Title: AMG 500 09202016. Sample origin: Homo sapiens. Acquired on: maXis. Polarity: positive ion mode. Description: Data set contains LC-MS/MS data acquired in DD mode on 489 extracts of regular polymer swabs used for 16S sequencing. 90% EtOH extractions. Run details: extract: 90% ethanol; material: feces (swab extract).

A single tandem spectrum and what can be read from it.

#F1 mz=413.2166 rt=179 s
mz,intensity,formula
123.044,39,C7H7O2+
177.054,44,C10H9O3+
191.070,35,C11H11O3+
219.065,45,
231.100,53,C14H15O3+ (C8H14N4O lost)
249.111,60,
275.128,40,C16H19O4+ (C6H10N4 lost)
291.123,100,C19H17NO2+•
293.139,52,C17H17N4O+ (C5H12O3 lost)
305.148,35,C16H21N2O4+ (C6H8N2 lost)
357.167,45,
359.183,52,C22H23N4O+ (3 H2O lost)
375.180,88,
377.194,38,C22H25N4O2+ (2 H2O lost)
Identity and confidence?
Ion formula probably C22H29N4O4+. A better scan would help confirm this. (p = 0.72)
